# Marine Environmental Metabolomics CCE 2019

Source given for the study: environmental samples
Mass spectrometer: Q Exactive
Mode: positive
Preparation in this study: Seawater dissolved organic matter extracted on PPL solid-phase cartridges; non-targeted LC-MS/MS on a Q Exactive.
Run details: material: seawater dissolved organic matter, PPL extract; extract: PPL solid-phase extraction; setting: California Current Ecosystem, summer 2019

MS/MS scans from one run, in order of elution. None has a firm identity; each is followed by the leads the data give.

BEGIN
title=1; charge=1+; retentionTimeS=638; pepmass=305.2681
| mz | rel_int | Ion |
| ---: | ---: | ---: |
| 85.102 | 20 | C6H13+ |
| 89.060 | 100 |  |
| 107.071 | 4 | C4H11O3+ |
| 133.086 | 19 |  |
| 151.096 | 27 | C6H15O4+ |
END
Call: [M+H]+ of C17H36O4; a weak lead is 2-[2-(2-undecoxyethoxy)ethoxy]ethanol, CCCCCCCCCCCOCCOCCOCCO or something close to it. Likely class: Organooxygen compounds. (p = 0.69).
Chance of each structure for C17H36O4 [M+H]+: 2-[2-(2-undecoxyethoxy)ethoxy]ethanol, CCCCCCCCCCCOCCOCCOCCO 69%; 2-[2-[2-(2-methyldecoxy)ethoxy]ethoxy]ethanol, CCCCCCCCC(C)COCCOCCOCCO 4%; none of these 27%

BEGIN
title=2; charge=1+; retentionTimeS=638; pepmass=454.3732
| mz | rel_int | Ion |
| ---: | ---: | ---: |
| 81.071 | 5 | C6H9+ |
| 85.102 | 18 | C6H13+ |
| 89.060 | 100 | C4H9O2+ |
| 93.070 | 4 |  |
| 95.086 | 6 | C7H11+ |
| 97.102 | 3 |  |
| 105.070 | 3 |  |
| 107.086 | 3 |  |
| 109.102 | 5 | C8H13+ |
| 117.092 | 3 |  |
| 119.086 | 5 | C9H11+ |
| 121.101 | 4 | C9H13+ |
| 133.086 | 49 | C6H13O3+ |
| 145.102 | 4 |  |
| 149.096 | 3 |  |
| 157.102 | 4 |  |
| 161.097 | 3 |  |
| 177.112 | 14 | C8H17O4+ |
| 221.135 | 3 |  |
| 243.233 | 6 | C15H31O2+ |
| 283.175 | 16 | C12H27O7+ |
| 437.348 | 15 | C23H49O7+ loss of NH3 |
END
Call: [M+NH4]+ of C23H48O7; a weak lead is CCCCCCCCCCCOCCOCCOCCOCCOCCOCCO or something close to it. Likely class: Organooxygen compounds. (p = 0.63).
Chance of each structure for C23H48O7 [M+NH4]+: CCCCCCCCCCCOCCOCCOCCOCCOCCOCCO 63%; none of these 37%

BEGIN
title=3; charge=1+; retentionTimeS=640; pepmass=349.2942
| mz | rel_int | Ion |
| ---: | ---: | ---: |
| 81.070 | 6 | C6H9+ |
| 83.086 | 5 | C6H11+ |
| 85.102 | 19 | C6H13+ |
| 89.060 | 100 |  |
| 93.070 | 6 | C7H9+ |
| 95.086 | 8 | C7H11+ |
| 105.070 | 6 | C8H9+ |
| 107.070 | 6 | C4H11O3+ |
| 107.086 | 7 | C8H11+ |
| 109.101 | 7 | C8H13+ |
| 119.086 | 6 | C9H11+ |
| 121.102 | 5 | C9H13+ |
| 133.086 | 38 |  |
| 133.101 | 7 | C10H13+ |
| 147.117 | 5 | C11H15+ |
| 151.097 | 7 | C6H15O4+ |
| 173.133 | 5 | C13H17+ |
| 177.113 | 6 |  |
| 195.123 | 23 | C8H19O5+ |
| 299.201 | 5 |  |
| 317.174 | 8 |  |
| 317.211 | 9 |  |
END
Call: [M+H]+ of C19H40O5; a weak lead is 2-[2-[2-(2-undecoxyethoxy)ethoxy]ethoxy]ethanol, CCCCCCCCCCCOCCOCCOCCOCCO or something close to it. Likely class: Organooxygen compounds. (p = 0.52).
Chance of each structure for C19H40O5 [M+H]+: 2-[2-[2-(2-undecoxyethoxy)ethoxy]ethoxy]ethanol, CCCCCCCCCCCOCCOCCOCCOCCO 52%; 2-[2-[2-[2-(3-methyldecoxy)ethoxy]ethoxy]ethoxy]ethanol, CCCCCCCC(C)CCOCCOCCOCCOCCO 5%; none of these 43%

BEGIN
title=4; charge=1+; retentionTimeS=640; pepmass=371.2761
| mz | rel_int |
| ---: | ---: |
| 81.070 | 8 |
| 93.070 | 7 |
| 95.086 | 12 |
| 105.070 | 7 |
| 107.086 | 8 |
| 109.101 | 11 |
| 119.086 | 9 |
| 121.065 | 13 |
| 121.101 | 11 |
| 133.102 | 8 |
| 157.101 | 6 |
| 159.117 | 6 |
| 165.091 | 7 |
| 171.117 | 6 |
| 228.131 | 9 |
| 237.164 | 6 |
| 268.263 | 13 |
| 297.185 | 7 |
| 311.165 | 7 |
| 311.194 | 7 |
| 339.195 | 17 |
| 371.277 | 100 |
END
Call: The ion is C19H40NaO5+. This ion alone may not settle the call.

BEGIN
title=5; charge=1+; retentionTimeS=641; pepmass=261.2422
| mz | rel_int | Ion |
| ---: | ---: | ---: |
| 85.102 | 33 | C6H13+ |
| 89.060 | 100 |  |
| 95.086 | 2 |  |
| 107.071 | 64 | C4H11O3+ |
| 145.101 | 3 |  |
| 159.117 | 3 |  |
| 173.133 | 3 |  |
| 187.112 | 2 |  |
| 187.148 | 2 |  |
| 201.128 | 2 |  |
| 201.164 | 3 |  |
END
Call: Likely 2-(2-undecoxyethoxy)ethanol, CCCCCCCCCCCOCCOCCO or a close isomer (C15H32O3, [M+H]+). Likely class: Organooxygen compounds. (p = 0.71).
Chance of each structure for C15H32O3 [M+H]+: 2-(2-undecoxyethoxy)ethanol, CCCCCCCCCCCOCCOCCO 71%; none of these 29%

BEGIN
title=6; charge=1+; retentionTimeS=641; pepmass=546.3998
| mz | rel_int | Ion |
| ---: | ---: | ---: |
| 85.102 | 23 | C6H13+ |
| 87.045 | 10 | C4H7O2+ |
| 89.060 | 100 |  |
| 93.070 | 8 | C7H9+ |
| 95.086 | 5 | C7H11+ |
| 107.086 | 5 | C8H11+ |
| 119.086 | 6 | C9H11+ |
| 121.065 | 39 | C8H9O+ |
| 133.086 | 77 |  |
| 135.080 | 9 | C9H11O+ |
| 147.080 | 14 | C10H11O+ |
| 149.096 | 11 | C10H13O+ |
| 163.112 | 8 | C11H15O+ |
| 165.091 | 29 | C10H13O2+ |
| 177.112 | 19 |  |
| 191.107 | 6 | C12H15O2+ |
| 209.117 | 13 | C12H17O3+ |
| 247.206 | 29 | C17H27O+ |
| 291.232 | 38 | C19H31O2+ |
| 335.258 | 8 |  |
| 403.233 | 19 | C20H35O8+ |
| 529.374 | 19 | C29H53O8+ loss of NH3 |
END
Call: [M+NH4]+ of C29H52O8; a weak lead is CCCCCCCCCc1ccc(OCCOCCOCCOCCOCCOCCOCCO)cc1 or something close to it. Likely class: Benzene and substituted derivatives. (p = 0.52).
Chance of each structure for C29H52O8 [M+NH4]+: CCCCCCCCCc1ccc(OCCOCCOCCOCCOCCOCCOCCO)cc1 22%; CCCCCCC(C)(C)c1ccc(OCCOCCOCCOCCOCCOCCOCCO)cc1 18%; none of these 60%

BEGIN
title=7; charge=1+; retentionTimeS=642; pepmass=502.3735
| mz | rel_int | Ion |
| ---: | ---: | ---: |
| 85.102 | 19 | C6H13+ |
| 89.060 | 100 |  |
| 93.071 | 13 | C7H9+ |
| 95.050 | 7 | C6H7O+ |
| 95.086 | 7 | C7H11+ |
| 107.086 | 11 | C8H11+ |
| 109.102 | 11 | C8H13+ |
| 119.086 | 10 | C9H11+ |
| 121.065 | 64 | C8H9O+ |
| 121.101 | 8 | C9H13+ |
| 133.086 | 70 |  |
| 135.081 | 9 | C9H11O+ |
| 147.080 | 16 | C10H11O+ |
| 149.096 | 14 | C10H13O+ |
| 163.112 | 11 | C11H15O+ |
| 165.091 | 53 | C10H13O2+ |
| 177.112 | 14 |  |
| 209.117 | 13 |  |
| 247.205 | 15 | C17H27O+ |
| 291.232 | 41 |  |
| 359.206 | 43 | C18H31O7+ |
| 485.348 | 29 | C27H49O7+ loss of NH3 |
END
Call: [M+NH4]+ of C27H48O7; a weak lead is CCCCCCCCCc1ccc(OCCOCCOCCOCCOCCOCCO)cc1 or something close to it. Likely class: Benzene and substituted derivatives. (p = 0.51).
Chance of each structure for C27H48O7 [M+NH4]+: CCCCCCC(C)(C)c1ccc(OCCOCCOCCOCCOCCOCCO)cc1 21%; CCCCCCCCCc1ccc(OCCOCCOCCOCCOCCOCCO)cc1 14%; none of these 65%

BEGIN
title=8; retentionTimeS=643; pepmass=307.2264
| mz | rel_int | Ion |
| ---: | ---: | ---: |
| 81.071 | 13 | C6H9+ |
| 91.055 | 12 | C7H7+ |
| 93.070 | 11 | C7H9+ |
| 95.086 | 16 | C7H11+ |
| 105.071 | 9 | C8H9+ |
| 107.086 | 14 | C8H11+ |
| 109.101 | 14 | C8H13+ |
| 111.117 | 100 | C8H15+ |
| 119.086 | 12 | C9H11+ |
| 121.101 | 18 | C9H13+ |
| 123.117 | 9 | C9H15+ |
| 133.101 | 11 | C10H13+ |
| 135.117 | 9 | C10H15+ |
| 145.101 | 13 | C11H13+ |
| 147.117 | 9 | C11H15+ |
| 149.096 | 7 | C10H13O+ |
| 159.117 | 15 | C12H15+ |
| 173.132 | 10 | C13H17+ |
| 187.149 | 8 | C14H19+ |
| 247.170 | 8 | C16H23O2+ loss of C3H8O |
| 247.206 | 15 | C17H27O+ loss of C2H4O2 |
| 275.200 | 39 | C18H27O2+ loss of CH4O |
END
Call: Best ion formula, uncertain: C19H31O3+. This scan alone may not settle the call. (p = 0.88)

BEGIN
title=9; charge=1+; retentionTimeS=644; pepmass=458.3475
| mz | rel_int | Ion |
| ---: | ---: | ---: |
| 85.102 | 12 | C6H13+ |
| 89.060 | 58 |  |
| 93.070 | 16 | C7H9+ |
| 95.086 | 23 | C7H11+ |
| 107.086 | 12 | C8H11+ |
| 109.101 | 21 | C8H13+ |
| 119.086 | 12 | C9H11+ |
| 121.065 | 64 | C8H9O+ |
| 121.101 | 15 | C9H13+ |
| 133.086 | 40 |  |
| 135.117 | 16 | C10H15+ |
| 165.091 | 36 | C10H13O2+ |
| 191.179 | 23 | C14H23+ |
| 192.066 | 15 | C10H10NO3+ |
| 209.117 | 14 | C12H17O3+ |
| 222.040 | 32 |  |
| 236.055 | 100 |  |
| 291.231 | 11 |  |
| 315.180 | 56 | C16H27O6+ |
| 380.223 | 14 |  |
| 440.243 | 70 |  |
| 441.320 | 13 |  |
END
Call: The ion is C25H48NO6+. (p = 0.98)

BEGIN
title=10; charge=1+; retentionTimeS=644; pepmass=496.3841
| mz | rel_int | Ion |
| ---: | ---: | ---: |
| 75.045 | 12 | C3H7O2+ |
| 81.071 | 3 |  |
| 85.029 | 19 | C4H5O2+ |
| 85.065 | 3 |  |
| 85.102 | 12 | C6H13+ |
| 87.045 | 5 | C4H7O2+ |
| 89.060 | 100 | C4H9O2+ |
| 95.086 | 2 |  |
| 97.101 | 3 |  |
| 99.044 | 5 | C5H7O2+ |
| 104.107 | 3 |  |
| 107.071 | 7 | C4H11O3+ |
| 107.086 | 3 |  |
| 109.102 | 3 |  |
| 111.044 | 4 | C6H7O2+ |
| 119.086 | 3 |  |
| 133.086 | 35 | C6H13O3+ |
| 151.096 | 100 | C6H15O4+ |
| 161.081 | 3 |  |
| 271.263 | 3 |  |
| 319.284 | 23 | C18H39O4+ |
| 333.300 | 62 | C19H41O4+ |
END
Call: Best ion formula, uncertain: C25H54NO8+. (p = 0.67)

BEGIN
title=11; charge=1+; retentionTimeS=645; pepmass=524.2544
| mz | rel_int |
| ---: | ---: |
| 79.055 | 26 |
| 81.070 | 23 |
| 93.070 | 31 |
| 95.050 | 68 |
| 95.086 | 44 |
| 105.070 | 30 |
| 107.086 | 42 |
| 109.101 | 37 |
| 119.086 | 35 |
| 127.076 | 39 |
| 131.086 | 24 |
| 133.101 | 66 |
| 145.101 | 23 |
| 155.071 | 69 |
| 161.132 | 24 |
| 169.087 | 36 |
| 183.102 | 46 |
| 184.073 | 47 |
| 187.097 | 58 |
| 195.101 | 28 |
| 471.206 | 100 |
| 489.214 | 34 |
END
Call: Formula candidates: C32H34N3O4+ 0.40. Small ions: 161.132 C12H17+, 155.071 C8H11O3+, 145.101 C11H13+, 133.101 C10H13+, 131.086 C10H11+, 127.076 C7H11O2+, 119.086 C9H11+, 109.101 C8H13+, 107.086 C8H11+, 105.070 C8H9+, 95.086 C7H11+, 95.050 C6H7O+, 93.070 C7H9+, 81.070 C6H9+.

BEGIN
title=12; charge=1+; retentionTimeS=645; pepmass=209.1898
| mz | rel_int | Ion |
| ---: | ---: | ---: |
| 81.071 | 8 | C6H9+ |
| 93.070 | 9 | C7H9+ |
| 95.050 | 4 | C6H7O+ |
| 95.086 | 10 | C7H11+ |
| 97.065 | 8 | C6H9O+ |
| 99.081 | 4 | C6H11O+ |
| 107.086 | 9 | C8H11+ |
| 109.101 | 8 | C8H13+ |
| 111.081 | 15 | C7H11O+ loss of C7H14 |
| 121.102 | 7 | C9H13+ loss of C5H12O |
| 123.079 | 4 |  |
| 125.096 | 7 | C8H13O+ loss of C6H12 |
| 133.101 | 5 |  |
| 135.117 | 7 | C10H15+ loss of C4H10O |
| 139.112 | 16 | C9H15O+ loss of C5H10 |
| 149.096 | 8 |  |
| 149.132 | 5 | C11H17+ loss of C3H8O |
| 153.128 | 6 | C10H17O+ loss of C4H8 |
| 179.086 | 4 |  |
| 181.100 | 5 |  |
| 194.109 | 4 |  |
| 209.190 | 100 | C14H25O+ (precursor) |
END
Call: Likely formula C14H24O ([M+H]+, ion C14H25O+). (p = 0.78)

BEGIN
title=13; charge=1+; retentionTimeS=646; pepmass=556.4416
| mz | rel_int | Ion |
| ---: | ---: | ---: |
| 81.070 | 4 | C6H9+ |
| 85.102 | 14 | C6H13+ |
| 87.045 | 7 | C4H7O2+ |
| 89.060 | 100 | C4H9O2+ |
| 93.070 | 8 | C7H9+ |
| 95.086 | 7 | C7H11+ |
| 107.086 | 7 | C8H11+ |
| 109.101 | 5 | C8H13+ |
| 117.091 | 4 | C6H13O2+ |
| 119.086 | 7 | C9H11+ |
| 121.101 | 5 | C9H13+ |
| 123.117 | 4 |  |
| 131.086 | 4 |  |
| 133.086 | 61 | C6H13O3+ |
| 147.117 | 3 |  |
| 149.096 | 3 |  |
| 159.117 | 3 |  |
| 177.112 | 17 | C8H17O4+ |
| 201.128 | 4 |  |
| 283.175 | 3 |  |
| 371.227 | 14 |  |
| 539.415 | 6 | C28H59O9+ loss of NH3 |
END
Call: [M+NH4]+ of C28H58O9; a weak lead is Octaethylene glycol monododecyl ether, CCCCCCCCCCCCOCCOCCOCCOCCOCCOCCOCCOCCO or something close to it. Likely class: Organooxygen compounds. (p = 0.68).
Chance of each structure for C28H58O9 [M+NH4]+: Octaethylene glycol monododecyl ether, CCCCCCCCCCCCOCCOCCOCCOCCOCCOCCOCCOCCO 68%; none of these 32%

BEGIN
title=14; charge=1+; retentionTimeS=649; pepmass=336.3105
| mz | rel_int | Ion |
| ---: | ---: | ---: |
| 85.102 | 23 | C6H13+ |
| 89.060 | 100 |  |
| 107.071 | 5 | C4H11O3+ |
| 133.086 | 29 |  |
| 151.096 | 74 | C6H15O4+ |
| 219.138 | 4 |  |
| 220.141 | 9 |  |
| 319.284 | 20 | C18H39O4+ loss of NH3 |
END
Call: Likely Triethylene Glycol Monododecyl Ether, CCCCCCCCCCCCOCCOCCOCCO or a close isomer (C18H38O4, [M+NH4]+). Likely class: Organooxygen compounds. (p = 0.72).
Chance of each structure for C18H38O4 [M+NH4]+: Triethylene Glycol Monododecyl Ether, CCCCCCCCCCCCOCCOCCOCCO 72%; 2-[2-[2-(10-methylundecoxy)ethoxy]ethoxy]ethanol, CC(C)CCCCCCCCCOCCOCCOCCO 6%; 2-[2-[2-(3-methylundecoxy)ethoxy]ethoxy]ethanol, CCCCCCCCC(C)CCOCCOCCOCCO 5%; 2-[2-[2-(9-methylundecoxy)ethoxy]ethoxy]ethanol, CCC(C)CCCCCCCCOCCOCCOCCO 4%; 2-[2-[2-(5-methylundecoxy)ethoxy]ethoxy]ethanol, CCCCCCC(C)CCCCOCCOCCOCCO 3%; none of these 10%

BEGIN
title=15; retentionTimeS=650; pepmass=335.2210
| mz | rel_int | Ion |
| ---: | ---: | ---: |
| 81.071 | 8 | C6H9+ |
| 85.065 | 6 | C5H9O+ |
| 93.070 | 5 | C7H9+ |
| 95.050 | 6 | C6H7O+ |
| 95.086 | 10 | C7H11+ |
| 107.086 | 7 | C8H11+ |
| 109.102 | 9 | C8H13+ |
| 119.086 | 8 | C9H11+ |
| 121.102 | 6 | C9H13+ |
| 123.117 | 6 | C9H15+ |
| 133.101 | 8 | C10H13+ |
| 137.060 | 5 | C8H9O2+ |
| 145.101 | 5 | C11H13+ |
| 159.117 | 6 | C12H15+ |
| 173.132 | 6 | C13H17+ |
| 205.123 | 12 | C13H17O2+ |
| 219.138 | 100 | C14H19O2+ |
| 247.169 | 18 | C16H23O2+ loss of C4H8O2 |
| 275.143 | 10 |  |
| 275.202 | 6 | C18H27O2+ loss of C2H4O2 |
| 303.162 | 5 |  |
| 303.196 | 16 | C19H27O3+ loss of CH4O |
END
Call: Likely formula C20H30O4 ([M+H]+, ion C20H31O4+). (p = 0.83)

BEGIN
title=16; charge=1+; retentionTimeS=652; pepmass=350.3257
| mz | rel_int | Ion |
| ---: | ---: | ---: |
| 85.102 | 35 | C6H13+ |
| 89.060 | 71 |  |
| 99.117 | 2 |  |
| 107.071 | 4 |  |
| 133.086 | 26 |  |
| 151.096 | 100 | C6H15O4+ |
| 333.300 | 26 | C19H41O4+ loss of NH3 |
END
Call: [M+NH4]+ of C19H40O4; a weak lead is 2-[2-(2-tridecoxyethoxy)ethoxy]ethanol, CCCCCCCCCCCCCOCCOCCOCCO or something close to it. Likely class: Organooxygen compounds. (p = 0.57).
Chance of each structure for C19H40O4 [M+NH4]+: 2-[2-(2-tridecoxyethoxy)ethoxy]ethanol, CCCCCCCCCCCCCOCCOCCOCCO 57%; none of these 43%

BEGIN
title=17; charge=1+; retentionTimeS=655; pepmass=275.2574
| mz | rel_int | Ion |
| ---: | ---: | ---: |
| 85.102 | 29 | C6H13+ |
| 89.060 | 100 |  |
| 107.071 | 63 | C4H11O3+ |
END
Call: Likely 2-(2-dodecoxyethoxy)ethanol, CCCCCCCCCCCCOCCOCCO or a close isomer (C16H34O3, [M+H]+). Likely class: Organooxygen compounds. (p = 0.76).
Chance of each structure for C16H34O3 [M+H]+: 2-(2-dodecoxyethoxy)ethanol, CCCCCCCCCCCCOCCOCCO 76%; none of these 24%

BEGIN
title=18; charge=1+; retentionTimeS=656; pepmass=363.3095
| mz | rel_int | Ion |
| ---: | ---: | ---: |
| 81.071 | 2 |  |
| 85.102 | 18 | C6H13+ |
| 89.060 | 100 |  |
| 95.086 | 3 |  |
| 97.102 | 3 |  |
| 107.071 | 4 | C4H11O3+ |
| 109.102 | 2 |  |
| 111.117 | 2 |  |
| 119.086 | 3 |  |
| 123.081 | 3 |  |
| 133.086 | 35 |  |
| 149.096 | 3 |  |
| 151.097 | 5 | C6H15O4+ |
| 171.117 | 3 |  |
| 177.112 | 4 |  |
| 185.133 | 5 |  |
| 195.123 | 15 | C8H19O5+ |
| 203.144 | 3 |  |
| 251.047 | 6 |  |
| 261.185 | 9 |  |
| 303.175 | 3 |  |
| 363.310 | 3 | C20H43O5+ (precursor) |
END
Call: [M+H]+ of C20H42O5; a weak lead is 3,6,9,12-Tetraoxatetracosan-1-ol, CCCCCCCCCCCCOCCOCCOCCOCCO or something close to it. Likely class: Organooxygen compounds. (p = 0.56).
Chance of each structure for C20H42O5 [M+H]+: 3,6,9,12-Tetraoxatetracosan-1-ol, CCCCCCCCCCCCOCCOCCOCCOCCO 29%; 2-[2-[2-[2-(3-methylundecoxy)ethoxy]ethoxy]ethoxy]ethanol, CCCCCCCCC(C)CCOCCOCCOCCOCCO 3%; none of these 68%

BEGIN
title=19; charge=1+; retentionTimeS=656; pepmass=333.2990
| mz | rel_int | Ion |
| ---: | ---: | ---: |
| 85.102 | 31 | C6H13+ |
| 89.060 | 100 |  |
| 95.086 | 14 | C7H11+ |
| 105.071 | 11 | C8H9+ |
| 107.086 | 13 | C8H11+ |
| 109.101 | 10 | C8H13+ |
| 119.086 | 10 | C9H11+ |
| 121.101 | 14 | C9H13+ |
| 123.117 | 11 | C9H15+ |
| 133.086 | 16 |  |
| 133.102 | 13 | C10H13+ |
| 135.117 | 8 | C10H15+ |
| 147.117 | 12 | C11H15+ |
| 149.096 | 10 |  |
| 151.097 | 57 | C6H15O4+ |
| 159.117 | 8 |  |
| 191.143 | 12 |  |
| 231.138 | 9 |  |
| 255.210 | 12 |  |
| 273.221 | 18 |  |
| 301.180 | 40 |  |
| 301.216 | 23 |  |
END
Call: Best ion formula, uncertain: C19H41O4+. (p = 0.57).
Chance of each structure for C19H40O4 [M+H]+: 2-[2-(2-tridecoxyethoxy)ethoxy]ethanol, CCCCCCCCCCCCCOCCOCCOCCO 38%; none of these 62%

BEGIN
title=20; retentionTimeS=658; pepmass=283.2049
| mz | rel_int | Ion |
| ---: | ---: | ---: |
| 81.070 | 14 | C6H9+ |
| 83.086 | 11 | C6H11+ |
| 93.071 | 10 | C7H9+ |
| 95.086 | 20 | C7H11+ |
| 97.065 | 41 | C6H9O+ |
| 107.086 | 10 | C8H11+ |
| 109.102 | 10 | C8H13+ |
| 113.060 | 24 |  |
| 121.101 | 17 | C9H13+ |
| 123.080 | 21 | C8H11O+ |
| 123.117 | 8 | C9H15+ |
| 125.060 | 23 |  |
| 133.101 | 9 | C10H13+ |
| 135.117 | 11 | C10H15+ |
| 145.101 | 8 | C11H13+ |
| 149.097 | 9 | C10H13O+ |
| 187.111 | 15 | C13H15O+ loss of C7H12 |
| 223.206 | 12 |  |
| 233.190 | 9 | C16H25O+ loss of C4H2 |
| 251.201 | 26 |  |
| 265.196 | 15 | C20H25+ loss of H2O |
| 283.206 | 100 | C20H27O+ (precursor) |
END
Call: Best ion formula, uncertain: C20H27O+. (p = 0.89)

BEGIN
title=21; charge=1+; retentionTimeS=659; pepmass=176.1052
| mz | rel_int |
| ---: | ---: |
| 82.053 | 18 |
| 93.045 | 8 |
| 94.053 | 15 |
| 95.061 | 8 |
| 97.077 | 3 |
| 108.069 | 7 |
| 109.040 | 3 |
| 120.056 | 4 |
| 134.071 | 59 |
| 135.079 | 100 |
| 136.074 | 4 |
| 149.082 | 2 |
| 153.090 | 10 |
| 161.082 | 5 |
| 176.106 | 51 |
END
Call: Small ions: 161.082 C8H9N4+, 134.071 C7H8N3+.

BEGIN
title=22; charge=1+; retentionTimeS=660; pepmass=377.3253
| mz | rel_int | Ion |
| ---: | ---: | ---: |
| 81.070 | 4 | C6H9+ |
| 83.086 | 8 | C6H11+ |
| 85.102 | 17 | C6H13+ |
| 89.060 | 100 |  |
| 93.070 | 6 | C7H9+ |
| 95.086 | 7 | C7H11+ |
| 107.071 | 4 | C4H11O3+ |
| 107.086 | 6 | C8H11+ |
| 109.101 | 6 | C8H13+ |
| 111.044 | 17 | C6H7O2+ |
| 119.086 | 4 |  |
| 121.101 | 5 | C9H13+ |
| 123.117 | 5 | C9H15+ |
| 133.086 | 36 |  |
| 145.101 | 5 | C11H13+ |
| 151.097 | 5 | C6H15O4+ |
| 157.101 | 5 |  |
| 169.102 | 5 |  |
| 173.132 | 5 | C13H17+ |
| 177.113 | 6 |  |
| 183.118 | 5 |  |
| 195.123 | 23 | C8H19O5+ |
END
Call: [M+H]+ of C21H44O5; a weak lead is 2-[2-[2-(2-tridecoxyethoxy)ethoxy]ethoxy]ethanol, CCCCCCCCCCCCCOCCOCCOCCOCCO or something close to it. Likely class: Organooxygen compounds. (p = 0.59).
Chance of each structure for C21H44O5 [M+H]+: 2-[2-[2-(2-tridecoxyethoxy)ethoxy]ethoxy]ethanol, CCCCCCCCCCCCCOCCOCCOCCOCCO 59%; none of these 41%
